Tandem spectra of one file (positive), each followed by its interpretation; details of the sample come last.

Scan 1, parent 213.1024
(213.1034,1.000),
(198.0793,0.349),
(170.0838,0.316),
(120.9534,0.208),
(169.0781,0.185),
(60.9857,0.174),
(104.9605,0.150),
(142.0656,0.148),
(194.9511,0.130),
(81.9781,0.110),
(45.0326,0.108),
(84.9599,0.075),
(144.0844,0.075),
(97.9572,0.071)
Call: Fragment formulas: 142.0656 C10H8N+, 45.0326 C2H5O+. C13H13N2O+; most likely C13H12N2O as [M+H]+. No structure assigned. Retention 0.9 min.

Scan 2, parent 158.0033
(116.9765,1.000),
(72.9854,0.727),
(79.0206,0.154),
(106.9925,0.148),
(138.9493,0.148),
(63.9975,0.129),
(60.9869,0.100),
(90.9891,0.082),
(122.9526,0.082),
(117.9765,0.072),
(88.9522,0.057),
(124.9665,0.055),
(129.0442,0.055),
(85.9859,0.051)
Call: Reads as inorganic or metal-containing ion. Confidence 0.80. Retention 0.8 min.

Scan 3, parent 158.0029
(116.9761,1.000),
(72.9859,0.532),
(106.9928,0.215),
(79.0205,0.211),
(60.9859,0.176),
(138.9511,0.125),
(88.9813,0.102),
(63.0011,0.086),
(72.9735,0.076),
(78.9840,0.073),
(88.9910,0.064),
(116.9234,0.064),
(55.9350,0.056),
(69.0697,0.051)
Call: Reads as inorganic or metal-containing ion. Confidence 0.80. Retention 0.8 min.

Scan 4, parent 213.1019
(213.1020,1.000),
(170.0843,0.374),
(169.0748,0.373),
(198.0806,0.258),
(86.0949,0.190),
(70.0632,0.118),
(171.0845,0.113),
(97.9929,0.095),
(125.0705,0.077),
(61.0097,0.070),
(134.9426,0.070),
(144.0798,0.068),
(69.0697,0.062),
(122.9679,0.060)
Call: Assigned ions: 125.0705 C6H9N2O+, 69.0697 C5H9+. C13H13N2O+; most likely C13H12N2O as [M+H]+. No structure assigned. Retention 0.9 min.

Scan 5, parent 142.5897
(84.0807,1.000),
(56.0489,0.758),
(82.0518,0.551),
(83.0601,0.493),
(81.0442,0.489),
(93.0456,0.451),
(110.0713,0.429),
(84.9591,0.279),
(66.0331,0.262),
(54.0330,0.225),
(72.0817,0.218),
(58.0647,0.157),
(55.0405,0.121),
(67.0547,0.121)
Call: Unassigned. Retention 1.0 min.

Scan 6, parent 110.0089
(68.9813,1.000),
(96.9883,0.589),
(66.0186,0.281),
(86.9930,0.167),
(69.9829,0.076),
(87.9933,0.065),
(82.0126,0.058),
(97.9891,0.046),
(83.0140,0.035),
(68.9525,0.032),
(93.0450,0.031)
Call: Likely magnesium adduct ion: MgC3H4NO2+. Confidence 0.73. Retention 1.0 min.

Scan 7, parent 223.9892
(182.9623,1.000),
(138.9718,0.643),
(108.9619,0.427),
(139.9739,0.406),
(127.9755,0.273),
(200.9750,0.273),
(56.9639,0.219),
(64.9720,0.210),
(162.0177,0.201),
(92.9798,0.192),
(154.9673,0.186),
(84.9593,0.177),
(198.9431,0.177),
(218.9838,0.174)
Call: Reads as inorganic or metal-containing ion. Confidence 0.65. Retention 1.1 min.

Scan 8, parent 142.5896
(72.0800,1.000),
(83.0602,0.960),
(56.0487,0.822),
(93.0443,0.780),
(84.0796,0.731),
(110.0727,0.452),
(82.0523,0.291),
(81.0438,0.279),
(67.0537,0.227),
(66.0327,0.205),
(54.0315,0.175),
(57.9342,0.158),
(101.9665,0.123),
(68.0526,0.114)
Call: Unknown. Retention 1.0 min.

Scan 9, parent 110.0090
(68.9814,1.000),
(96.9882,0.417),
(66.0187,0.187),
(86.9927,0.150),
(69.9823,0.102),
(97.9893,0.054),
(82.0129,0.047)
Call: Likely magnesium adduct ion: MgC3H4NO2+. Confidence 0.73. Retention 1.0 min.

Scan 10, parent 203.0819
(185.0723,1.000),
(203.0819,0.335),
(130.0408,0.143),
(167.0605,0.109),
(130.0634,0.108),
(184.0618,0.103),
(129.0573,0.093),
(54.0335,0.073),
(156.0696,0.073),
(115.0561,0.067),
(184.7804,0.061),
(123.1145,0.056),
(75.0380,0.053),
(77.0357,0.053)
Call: Mass differences fit H2O to 185.0723, 2 H2O to 167.0605. Assigned ions: 167.0605 C11H7N2+, 54.0335 C3H4N+. [M+H]+ of C11H10N2O2; best candidate, uncertain: Vasicinone, O=c1c2ccccc2nc2n1CCC2O. Retention 1.0 min.

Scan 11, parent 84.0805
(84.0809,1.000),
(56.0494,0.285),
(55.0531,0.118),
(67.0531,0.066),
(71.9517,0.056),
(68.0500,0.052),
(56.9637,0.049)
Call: Mass differences fit NH3 to 67.0531, C2H4 to 56.0494. C5H10N+; most likely C5H9N as [M+H]+. No structure assigned. This scan alone may not settle the call. Confidence 0.75. Retention 1.0 min.
Ranked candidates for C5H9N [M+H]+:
  Pentanenitrile, CCCCC#N: 0.19
  1-Piperideine, C1=NCCCC1: 0.09
  2,3-dimethylcycloprop-2-en-1-amine, CC1=C(C)C1N: 0.03
  something else: 0.69

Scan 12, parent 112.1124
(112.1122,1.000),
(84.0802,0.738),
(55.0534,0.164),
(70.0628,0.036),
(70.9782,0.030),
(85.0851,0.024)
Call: Mass differences fit C2H4 to 84.0802. The ion is C7H14N+. This scan alone may not settle the call. Confidence 0.91. Retention 1.0 min.

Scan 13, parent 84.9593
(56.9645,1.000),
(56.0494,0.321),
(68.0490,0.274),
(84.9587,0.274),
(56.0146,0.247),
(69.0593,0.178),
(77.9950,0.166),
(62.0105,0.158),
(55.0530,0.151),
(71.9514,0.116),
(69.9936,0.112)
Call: Mass differences fit CO to 56.9645. Retention 1.0 min.

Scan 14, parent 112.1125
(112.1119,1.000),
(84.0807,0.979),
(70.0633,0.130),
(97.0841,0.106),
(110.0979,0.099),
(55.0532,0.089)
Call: Mass differences fit C2H4 to 84.0807. The ion is C7H14N+. This scan alone may not settle the call. Confidence 0.98. Retention 1.0 min.

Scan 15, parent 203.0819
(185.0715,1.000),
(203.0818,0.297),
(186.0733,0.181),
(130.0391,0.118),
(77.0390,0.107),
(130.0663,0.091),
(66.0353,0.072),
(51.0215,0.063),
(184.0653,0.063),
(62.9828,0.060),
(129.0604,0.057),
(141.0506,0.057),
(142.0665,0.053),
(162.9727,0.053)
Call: Mass differences fit H2O to 185.0715. Fragments: 185.0715 C11H9N2O+, 77.0390 C6H5+. [M+H]+ of C11H10N2O2; best candidate, uncertain: Vasicinone, O=c1c2ccccc2nc2n1CCC2O. Confidence 0.58. Retention 0.7 min.
Ranked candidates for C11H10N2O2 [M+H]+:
  Vasicinone, O=c1c2ccccc2nc2n1CCC2O: 0.58
  something else: 0.42

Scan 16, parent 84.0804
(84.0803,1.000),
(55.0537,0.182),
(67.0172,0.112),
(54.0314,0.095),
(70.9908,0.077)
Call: The ion is C5H10N+. This scan alone may not settle the call. Retention 1.0 min.

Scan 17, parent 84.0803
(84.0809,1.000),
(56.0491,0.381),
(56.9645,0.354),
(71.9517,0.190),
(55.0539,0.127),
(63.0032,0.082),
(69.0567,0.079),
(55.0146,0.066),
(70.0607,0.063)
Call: Mass differences fit C2H4 to 56.0491. Fragments: 56.0491 C3H6N+, 55.0539 C4H7+. Tentative composition C5H10N+. May be an in-source fragment. Retention 1.0 min.

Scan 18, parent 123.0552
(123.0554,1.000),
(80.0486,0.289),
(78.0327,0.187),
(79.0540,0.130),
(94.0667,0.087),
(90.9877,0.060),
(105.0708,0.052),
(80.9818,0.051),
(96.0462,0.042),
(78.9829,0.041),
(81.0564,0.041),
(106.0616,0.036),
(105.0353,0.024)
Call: Mass differences fit HNCO to 80.0486, CH3NO to 78.0327. The ion is C6H7N2O+. This scan alone may not settle the call. Retention 0.8 min.

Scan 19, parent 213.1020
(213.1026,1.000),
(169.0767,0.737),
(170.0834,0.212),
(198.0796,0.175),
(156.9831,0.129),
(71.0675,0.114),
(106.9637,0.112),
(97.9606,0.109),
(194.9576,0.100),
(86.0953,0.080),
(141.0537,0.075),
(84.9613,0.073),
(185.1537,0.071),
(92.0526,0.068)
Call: Tentatively Harmine, COc1ccc2c(c1)[nH]c1c(C)nccc12 or a related isomer (C13H12N2O, [M+H]+). Confidence 0.60. Retention 0.9 min.
Ranked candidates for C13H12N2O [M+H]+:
  Harmine, COc1ccc2c(c1)[nH]c1c(C)nccc12: 0.39
  6-Methoxyharman, COc1ccc2[nH]c3c(C)nccc3c2c1: 0.10
  something else: 0.51

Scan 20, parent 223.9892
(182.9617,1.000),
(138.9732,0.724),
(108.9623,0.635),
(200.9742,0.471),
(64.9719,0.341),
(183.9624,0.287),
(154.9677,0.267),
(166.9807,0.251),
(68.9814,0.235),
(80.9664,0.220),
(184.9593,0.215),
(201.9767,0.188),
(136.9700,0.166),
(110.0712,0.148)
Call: Reads as inorganic or metal-containing ion. Confidence 0.65. Retention 1.1 min.

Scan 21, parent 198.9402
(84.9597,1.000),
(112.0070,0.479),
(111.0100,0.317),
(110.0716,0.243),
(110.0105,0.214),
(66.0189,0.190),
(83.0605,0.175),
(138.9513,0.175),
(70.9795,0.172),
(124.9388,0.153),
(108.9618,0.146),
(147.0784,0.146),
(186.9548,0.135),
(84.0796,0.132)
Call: Mass differences fit C2H2O3 to 124.9388. Retention 1.0 min.

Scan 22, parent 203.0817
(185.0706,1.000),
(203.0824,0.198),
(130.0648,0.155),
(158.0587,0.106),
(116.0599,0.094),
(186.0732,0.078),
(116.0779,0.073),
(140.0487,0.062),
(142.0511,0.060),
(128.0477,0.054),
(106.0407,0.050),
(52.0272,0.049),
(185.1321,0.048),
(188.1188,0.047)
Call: Mass differences fit H2O to 185.0706. Fragments: 185.0706 C11H9N2O+, 130.0648 C9H8N+. [M+H]+ of C11H10N2O2; best candidate, uncertain: Vasicinone, O=c1c2ccccc2nc2n1CCC2O. Confidence 0.58. Retention 0.8 min.
Ranked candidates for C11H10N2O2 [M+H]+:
  Vasicinone, O=c1c2ccccc2nc2n1CCC2O: 0.58
  something else: 0.42

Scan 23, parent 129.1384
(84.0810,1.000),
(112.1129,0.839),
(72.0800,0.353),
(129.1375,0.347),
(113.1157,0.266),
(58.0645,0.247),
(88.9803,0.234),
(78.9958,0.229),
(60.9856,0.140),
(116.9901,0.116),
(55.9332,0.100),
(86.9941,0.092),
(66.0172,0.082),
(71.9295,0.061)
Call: Mass differences fit NH3 to 112.1129, C2H7N to 84.0810. C7H17N2+; most likely C7H16N2 as [M+H]+. No structure assigned. This scan alone may not settle the call. Confidence 0.75. Retention 1.0 min.

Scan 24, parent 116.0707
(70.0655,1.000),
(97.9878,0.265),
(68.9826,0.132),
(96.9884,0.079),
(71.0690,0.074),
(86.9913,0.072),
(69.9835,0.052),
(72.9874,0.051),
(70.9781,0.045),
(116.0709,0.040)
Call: Mass differences fit CH2O2 to 70.0655. [M+H]+ of C5H9NO2; best candidate, uncertain: Proline, O=C(O)C1CCCN1. Confidence 0.61. Retention 1.1 min.
Ranked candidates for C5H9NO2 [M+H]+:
  Proline, O=C(O)C1CCCN1: 0.61
  2-amino-3-methylbut-3-enoic acid, C=C(C)C(N)C(=O)O: 0.05
  Allylglycine, C=CCC(N)C(=O)O: 0.04
  something else: 0.30

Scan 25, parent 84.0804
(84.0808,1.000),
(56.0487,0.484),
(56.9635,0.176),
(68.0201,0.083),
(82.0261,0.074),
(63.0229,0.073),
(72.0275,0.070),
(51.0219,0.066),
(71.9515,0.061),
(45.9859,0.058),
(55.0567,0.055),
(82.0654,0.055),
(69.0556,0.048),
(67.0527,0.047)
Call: Mass differences fit C2H4 to 56.0487. The ion is C5H10N+. This scan alone may not settle the call. Retention 1.0 min.

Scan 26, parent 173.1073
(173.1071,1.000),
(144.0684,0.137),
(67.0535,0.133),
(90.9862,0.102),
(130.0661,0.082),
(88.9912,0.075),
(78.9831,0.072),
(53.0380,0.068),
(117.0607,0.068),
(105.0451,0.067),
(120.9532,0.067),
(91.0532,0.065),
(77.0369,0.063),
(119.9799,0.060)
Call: Mass differences fit C5H8 to 105.0451. Fragment formulas: 130.0661 C9H8N+, 67.0535 C5H7+, 53.0380 C4H5+. The ion is C11H13N2+. Retention 0.8 min.

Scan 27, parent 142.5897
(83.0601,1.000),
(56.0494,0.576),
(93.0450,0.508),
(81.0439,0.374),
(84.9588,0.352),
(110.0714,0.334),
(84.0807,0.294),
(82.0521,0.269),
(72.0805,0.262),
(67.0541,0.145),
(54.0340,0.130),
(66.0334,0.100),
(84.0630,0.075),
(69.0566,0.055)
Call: Not annotated. Retention 1.1 min.

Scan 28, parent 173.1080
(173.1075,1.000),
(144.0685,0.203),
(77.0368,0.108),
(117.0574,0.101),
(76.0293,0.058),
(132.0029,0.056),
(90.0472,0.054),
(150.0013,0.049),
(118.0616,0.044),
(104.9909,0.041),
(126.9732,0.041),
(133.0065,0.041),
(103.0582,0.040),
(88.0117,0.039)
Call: Tentative composition C11H13N2+. This scan alone may not settle the call. Retention 0.8 min.

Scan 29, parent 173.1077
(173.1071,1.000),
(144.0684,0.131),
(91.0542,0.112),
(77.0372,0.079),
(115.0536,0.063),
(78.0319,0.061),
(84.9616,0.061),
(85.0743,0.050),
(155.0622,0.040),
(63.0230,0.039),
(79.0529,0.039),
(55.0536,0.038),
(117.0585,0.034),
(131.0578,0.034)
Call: Main product ions: 115.0536 C9H7+, 91.0542 C7H7+, 63.0230 C5H3+, 55.0536 C4H7+. Tentative composition C11H13N2+. Retention 0.9 min.

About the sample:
Organism: Pseudomonas aeruginosa
MS platform: timsTOF Pro
Medium: LB medium
Material: bacterial cell pellet
Strain: isolate ESP046
Time: grown to OD600 about 2
Method: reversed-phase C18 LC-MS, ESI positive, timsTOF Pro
Extract: methanol
Project: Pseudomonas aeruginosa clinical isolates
